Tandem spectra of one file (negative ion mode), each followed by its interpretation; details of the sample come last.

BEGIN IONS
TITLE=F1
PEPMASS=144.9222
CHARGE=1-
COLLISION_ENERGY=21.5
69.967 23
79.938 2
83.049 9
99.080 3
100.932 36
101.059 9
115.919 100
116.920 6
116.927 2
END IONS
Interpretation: Likely inorganic or metal-containing ion. Confidence 0.80. Retention 36.3 min.

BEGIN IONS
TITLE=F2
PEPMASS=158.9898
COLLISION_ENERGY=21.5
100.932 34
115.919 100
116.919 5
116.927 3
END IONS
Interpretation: Likely inorganic or metal-containing ion. Confidence 0.80. The spectrum may be mixed. Retention 36.3 min.

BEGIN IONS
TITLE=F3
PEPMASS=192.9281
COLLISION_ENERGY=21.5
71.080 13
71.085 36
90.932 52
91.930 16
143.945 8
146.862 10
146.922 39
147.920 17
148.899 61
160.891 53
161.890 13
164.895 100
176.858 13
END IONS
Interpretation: Likely inorganic or metal-containing ion. Confidence 0.80. The spectrum may be mixed. Retention 36.3 min.

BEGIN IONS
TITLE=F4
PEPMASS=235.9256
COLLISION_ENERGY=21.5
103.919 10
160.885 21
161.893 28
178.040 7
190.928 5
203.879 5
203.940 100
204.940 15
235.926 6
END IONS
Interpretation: Likely inorganic or metal-containing ion. Confidence 0.80. The spectrum may be mixed. Retention 36.2 min.

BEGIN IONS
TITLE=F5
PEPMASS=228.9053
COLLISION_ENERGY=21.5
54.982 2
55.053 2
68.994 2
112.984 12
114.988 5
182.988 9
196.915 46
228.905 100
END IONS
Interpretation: Likely inorganic or metal-containing ion. Confidence 0.80. Retention 36.3 min.

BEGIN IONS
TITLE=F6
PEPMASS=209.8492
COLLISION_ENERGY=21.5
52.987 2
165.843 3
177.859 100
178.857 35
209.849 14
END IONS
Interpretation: Likely inorganic or metal-containing ion. Confidence 0.80. Retention 36.3 min.

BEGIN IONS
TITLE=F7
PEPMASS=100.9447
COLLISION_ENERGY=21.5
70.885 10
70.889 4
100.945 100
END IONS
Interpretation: Likely inorganic or metal-containing ion. Confidence 0.80. The spectrum may be mixed. Retention 36.3 min.

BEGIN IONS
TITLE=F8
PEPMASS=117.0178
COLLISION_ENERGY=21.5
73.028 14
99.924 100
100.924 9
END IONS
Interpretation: Likely inorganic or metal-containing ion. Confidence 0.80. The spectrum may be mixed. Retention 36.3 min.

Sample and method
Organism or sample type: Solanum lycopersicum
MS platform: Thermo Q Exactive Plus Orbitrap
Method: C30 reversed phase, negative mode
Strain: Moneymaker
Extract: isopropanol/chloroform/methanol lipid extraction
Material: roots
Treatment: control (no waterlogging)
Sample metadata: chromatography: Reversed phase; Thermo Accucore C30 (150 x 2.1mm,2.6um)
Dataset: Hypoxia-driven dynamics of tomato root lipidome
